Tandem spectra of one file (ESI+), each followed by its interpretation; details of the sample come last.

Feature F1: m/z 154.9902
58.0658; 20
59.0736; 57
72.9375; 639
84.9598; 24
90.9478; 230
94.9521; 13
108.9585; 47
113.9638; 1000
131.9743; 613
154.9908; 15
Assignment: Likely inorganic or metal-containing ion. Elutes at 329 s.

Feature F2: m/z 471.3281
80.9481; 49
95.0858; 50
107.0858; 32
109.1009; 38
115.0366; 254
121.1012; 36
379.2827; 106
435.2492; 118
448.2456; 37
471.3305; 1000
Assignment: Tentative composition C24H48NaO7+. A better scan would help confirm this. Elutes at 322 s.

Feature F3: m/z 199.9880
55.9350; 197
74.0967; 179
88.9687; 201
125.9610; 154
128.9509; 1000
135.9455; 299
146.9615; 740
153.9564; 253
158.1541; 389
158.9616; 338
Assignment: Likely inorganic or metal-containing ion. Elutes at 308 s.

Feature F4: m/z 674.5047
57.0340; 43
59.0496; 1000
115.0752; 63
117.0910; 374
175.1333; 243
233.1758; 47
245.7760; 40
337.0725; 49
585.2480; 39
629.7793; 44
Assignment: Assigned ions: 175.1333 C9H19O3+, 117.0910 C6H13O2+, 59.0496 C3H7O+. [M+NH4]+ of C33H68O12, probably PPG (11), CC(O)COC(C)COC(C)COC(C)COC(C)COC(C)COC(C)COC(C)COC(C)COC(C)COC(C)CO. Class: Organooxygen compounds. Elutes at 336 s.
Chance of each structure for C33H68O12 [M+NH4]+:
PPG (11), CC(O)COC(C)COC(C)COC(C)COC(C)COC(C)COC(C)COC(C)COC(C)COC(C)COC(C)CO (0.81)
something else (0.19)

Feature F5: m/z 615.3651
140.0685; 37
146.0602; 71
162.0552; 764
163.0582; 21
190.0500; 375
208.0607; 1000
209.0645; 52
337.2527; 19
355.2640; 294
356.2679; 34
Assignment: Fragment formulas: 355.2640 C24H35O2+, 208.0607 C10H10NO4+, 190.0500 C10H8NO3+, 162.0552 C9H8NO2+, 146.0602 C9H8NO+. Tentative composition C34H51N2O8+. Elutes at 333 s.

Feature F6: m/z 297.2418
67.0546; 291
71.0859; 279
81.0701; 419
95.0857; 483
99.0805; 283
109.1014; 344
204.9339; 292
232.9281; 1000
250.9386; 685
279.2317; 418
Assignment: Fragment formulas: 95.0857 C7H11+, 81.0701 C6H9+. The ion is C18H33O3+. Elutes at 333 s.

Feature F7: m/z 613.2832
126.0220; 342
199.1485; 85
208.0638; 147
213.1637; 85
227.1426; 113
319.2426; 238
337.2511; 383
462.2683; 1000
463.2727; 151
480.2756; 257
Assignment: Tentatively 3-Sulfocholyltaurine, CC(CCC(=O)NCCS(=O)(=O)O)C1CCC2C3C(O)CC4CC(OS(=O)(=O)O)CCC4(C)C3CC(O)C12C or a related isomer (C26H45NO10S2, [M+NH4]+). Class: Steroids and steroid derivatives. Elutes at 329 s.
Chance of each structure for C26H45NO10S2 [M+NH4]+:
3-Sulfocholyltaurine, CC(CCC(=O)NCCS(=O)(=O)O)C1CCC2C3C(O)CC4CC(OS(=O)(=O)O)CCC4(C)C3CC(O)C12C (0.28)
CC(CCC(=O)NCCS(=O)(=O)O)C1CCC2C3C(OS(=O)(=O)O)CC4CC(O)CCC4(C)C3CC(O)C12C (0.14)
CC(CCC(=O)NCCS(=O)(=O)O)C1CCC2C3C(O)CC4CC(O)CCC4(C)C3CC(OS(=O)(=O)O)C12C (in silico) (0.03)
something else (0.55)

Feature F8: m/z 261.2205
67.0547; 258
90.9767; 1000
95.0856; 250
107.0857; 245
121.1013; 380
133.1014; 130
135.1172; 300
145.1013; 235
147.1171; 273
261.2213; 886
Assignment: Fragment formulas: 147.1171 C11H15+, 135.1172 C10H15+, 121.1013 C9H13+, 67.0547 C5H7+. The ion is C18H29O+. Elutes at 319 s.

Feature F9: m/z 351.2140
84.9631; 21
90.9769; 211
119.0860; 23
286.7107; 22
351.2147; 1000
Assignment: The ion is C18H32NaO5+. This ion alone may not settle the call. Elutes at 309 s.

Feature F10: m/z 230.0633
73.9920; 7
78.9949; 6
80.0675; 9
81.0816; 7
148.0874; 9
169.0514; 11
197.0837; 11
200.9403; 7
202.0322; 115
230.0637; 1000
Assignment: The ion is C13H12NOS+. A better scan would help confirm this. Elutes at 312 s.
Chance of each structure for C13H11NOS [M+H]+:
CCN1C(=O)c2cccc3c(S)ccc1c23 (in silico) (0.12)
something else (0.88)

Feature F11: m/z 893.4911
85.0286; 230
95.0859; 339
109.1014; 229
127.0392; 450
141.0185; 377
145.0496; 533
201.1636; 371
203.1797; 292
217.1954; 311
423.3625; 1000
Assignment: Assigned ions: 423.3625 C30H47O+, 145.0496 C6H9O4+. Tentative composition C47H73O16+. Elutes at 331 s.

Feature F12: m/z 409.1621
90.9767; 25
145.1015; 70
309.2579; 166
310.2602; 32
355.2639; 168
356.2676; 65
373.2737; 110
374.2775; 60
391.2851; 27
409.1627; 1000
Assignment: The ion is C22H26NaO6+. This ion alone may not settle the call. Elutes at 335 s.

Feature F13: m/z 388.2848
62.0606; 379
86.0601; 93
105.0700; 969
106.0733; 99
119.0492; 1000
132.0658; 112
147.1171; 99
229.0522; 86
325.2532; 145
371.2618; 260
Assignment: Tentative composition C24H38NO3+. Elutes at 334 s.

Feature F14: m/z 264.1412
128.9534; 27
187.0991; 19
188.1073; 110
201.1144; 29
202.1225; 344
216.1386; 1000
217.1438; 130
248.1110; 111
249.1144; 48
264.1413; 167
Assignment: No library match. Formula candidates: C15H22NOS+ (72% of fragment height). If right, neutral C15H21NOS, [M+H]+. Assuming C15H22NOS+: fragments: 248.1110 C14H18NOS+, 216.1386 C14H18NO+, 202.1225 C13H16NO+. Mass differences fit CH4S to 216.1386. Elutes at 337 s.

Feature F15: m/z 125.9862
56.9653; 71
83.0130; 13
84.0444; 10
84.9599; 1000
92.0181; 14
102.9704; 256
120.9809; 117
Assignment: Probably not a sample metabolite as such: calcium adduct ion, CaC3H4NO2+. Elutes at 308 s.

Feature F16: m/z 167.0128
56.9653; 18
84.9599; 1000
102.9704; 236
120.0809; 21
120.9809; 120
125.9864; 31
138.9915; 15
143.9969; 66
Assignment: Likely inorganic or metal-containing ion. Elutes at 322 s.

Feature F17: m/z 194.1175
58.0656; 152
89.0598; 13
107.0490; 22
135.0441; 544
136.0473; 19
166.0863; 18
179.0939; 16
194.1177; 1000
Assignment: Fragment formulas: 135.0441 C8H7O2+, 107.0490 C7H7O+, 58.0656 C3H8N+. [M]+ of C11H16NO2; best candidate, uncertain: (4-carboxyphenyl)methyl-trimethylazanium, C[N+](C)(C)Cc1ccc(C(=O)O)cc1. Elutes at 313 s.
Chance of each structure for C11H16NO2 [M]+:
(4-carboxyphenyl)methyl-trimethylazanium, C[N+](C)(C)Cc1ccc(C(=O)O)cc1 (0.58)
(3-carboxyphenyl)methyl-trimethylazanium, C[N+](C)(C)Cc1cccc(C(=O)O)c1 (0.06)
something else (0.36)

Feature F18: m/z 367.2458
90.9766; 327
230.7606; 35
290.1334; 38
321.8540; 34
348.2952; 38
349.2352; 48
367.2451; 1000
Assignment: Tentative composition C19H36NaO5+. Elutes at 336 s.

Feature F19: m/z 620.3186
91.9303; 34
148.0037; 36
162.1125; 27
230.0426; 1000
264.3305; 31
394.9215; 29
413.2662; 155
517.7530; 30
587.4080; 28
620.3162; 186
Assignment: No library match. Formula candidates: C29H51NO11P+ (65% of fragment height). Elutes at 334 s.

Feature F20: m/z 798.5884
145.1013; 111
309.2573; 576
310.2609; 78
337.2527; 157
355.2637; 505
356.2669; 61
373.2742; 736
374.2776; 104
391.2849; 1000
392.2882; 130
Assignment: Likely 12-Ketolithocholic acid, CC(CCC(=O)O)C1CCC2C3CCC4CC(O)CCC4(C)C3CC(=O)C12C or a close isomer (C24H38O4, [2M+NH4]+). This ion alone may not settle the call. Elutes at 324 s.

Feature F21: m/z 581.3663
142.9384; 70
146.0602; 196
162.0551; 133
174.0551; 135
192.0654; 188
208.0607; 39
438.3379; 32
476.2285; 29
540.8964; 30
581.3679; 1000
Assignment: The ion is C30H54NaO9+. This ion alone may not settle the call. Elutes at 338 s.

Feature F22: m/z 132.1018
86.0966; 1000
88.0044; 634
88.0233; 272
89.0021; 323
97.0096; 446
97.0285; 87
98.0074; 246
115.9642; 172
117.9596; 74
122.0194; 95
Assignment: Tentatively Leucine, CC(C)CC(N)C(=O)O or a related isomer (C6H13NO2, [M+H]+). Some main peaks are unassigned, so the spectrum may be mixed. Elutes at 318 s.

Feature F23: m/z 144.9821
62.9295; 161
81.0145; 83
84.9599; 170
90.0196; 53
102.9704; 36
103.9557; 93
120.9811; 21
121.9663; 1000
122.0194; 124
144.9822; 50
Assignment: Likely inorganic or metal-containing ion. Elutes at 330 s.

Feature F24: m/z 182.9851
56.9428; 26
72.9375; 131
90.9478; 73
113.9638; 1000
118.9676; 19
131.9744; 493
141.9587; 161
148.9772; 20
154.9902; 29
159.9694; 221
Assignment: Likely inorganic or metal-containing ion. Elutes at 331 s.

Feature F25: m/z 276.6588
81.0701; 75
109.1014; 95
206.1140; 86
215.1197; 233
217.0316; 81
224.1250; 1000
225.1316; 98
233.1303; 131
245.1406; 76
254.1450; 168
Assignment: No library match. No formula scored well. Elutes at 311 s.

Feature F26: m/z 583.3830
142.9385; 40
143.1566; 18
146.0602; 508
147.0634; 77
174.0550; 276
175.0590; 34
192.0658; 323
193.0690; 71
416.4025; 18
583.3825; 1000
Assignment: The ion is C30H56NaO9+. This ion alone may not settle the call. Some main peaks are unassigned, so the spectrum may be mixed. Elutes at 327 s.

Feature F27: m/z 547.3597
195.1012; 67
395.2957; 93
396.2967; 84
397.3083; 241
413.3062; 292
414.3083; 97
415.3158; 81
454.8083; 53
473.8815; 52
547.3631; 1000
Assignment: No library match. No formula scored well. Elutes at 307 s.

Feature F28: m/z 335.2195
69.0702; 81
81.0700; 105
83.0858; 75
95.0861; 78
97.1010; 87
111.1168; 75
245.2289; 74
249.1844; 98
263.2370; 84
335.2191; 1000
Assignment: Tentative composition C18H32NaO4+. A better scan would help confirm this. Elutes at 308 s.

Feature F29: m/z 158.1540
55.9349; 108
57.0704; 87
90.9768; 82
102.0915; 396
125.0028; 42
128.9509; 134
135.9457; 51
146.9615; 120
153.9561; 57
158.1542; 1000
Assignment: Likely formula C9H19NO ([M+H]+, ion C9H20NO+). Elutes at 333 s.

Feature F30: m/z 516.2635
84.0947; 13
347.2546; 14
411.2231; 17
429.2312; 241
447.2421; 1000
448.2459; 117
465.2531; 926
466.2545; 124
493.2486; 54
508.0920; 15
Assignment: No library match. Formula candidates: C25H42NO8S+ (81% of fragment height). Elutes at 324 s.

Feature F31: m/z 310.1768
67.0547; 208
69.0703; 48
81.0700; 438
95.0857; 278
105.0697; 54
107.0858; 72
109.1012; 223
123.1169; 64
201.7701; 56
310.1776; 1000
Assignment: Tentative composition C18H25NNaO2+. This ion alone may not settle the call. Elutes at 336 s.

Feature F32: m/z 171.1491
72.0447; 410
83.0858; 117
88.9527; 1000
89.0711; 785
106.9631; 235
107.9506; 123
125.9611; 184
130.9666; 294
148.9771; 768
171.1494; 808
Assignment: Fragments: 89.0711 C3H9N2O+, 72.0447 C3H6NO+. Likely formula C9H18N2O ([M+H]+, ion C9H19N2O+). Some main peaks are unassigned, so the spectrum may be mixed. Elutes at 334 s.

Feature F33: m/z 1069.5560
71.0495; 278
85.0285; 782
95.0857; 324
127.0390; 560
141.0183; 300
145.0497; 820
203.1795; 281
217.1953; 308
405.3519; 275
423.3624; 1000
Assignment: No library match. No formula scored well. Small ions: 127.0390 C6H7O3+, 95.0857 C7H11+, 85.0285 C4H5O2+, 71.0495 C4H7O+. Elutes at 317 s.

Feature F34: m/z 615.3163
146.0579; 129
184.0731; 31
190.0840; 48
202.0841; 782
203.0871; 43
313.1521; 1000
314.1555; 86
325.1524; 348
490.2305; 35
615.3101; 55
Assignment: Fragment formulas: 202.0841 C10H13NNaO2+, 190.0840 C9H13NNaO2+, 146.0579 C7H9NNaO+. [M+Na]+ of C33H44N4O6, probably Urobilinogen, CCC1=C(C)C(Cc2[nH]c(Cc3[nH]c(CC4NC(=O)C(C)=C4CC)c(C)c3CCC(=O)O)c(CCC(=O)O)c2C)NC1=O. Elutes at 306 s.
Chance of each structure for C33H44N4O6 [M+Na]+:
Urobilinogen, CCC1=C(C)C(Cc2[nH]c(Cc3[nH]c(CC4NC(=O)C(C)=C4CC)c(C)c3CCC(=O)O)c(CCC(=O)O)c2C)NC1=O (0.74)
CCC1=C(C)C(Cc2[nH]c(Cc3[nH]c(CC4NC(=O)C(CC)=C4C)c(C)c3CCC(=O)O)c(CCC(=O)O)c2C)NC1=O (0.08)
something else (0.18)
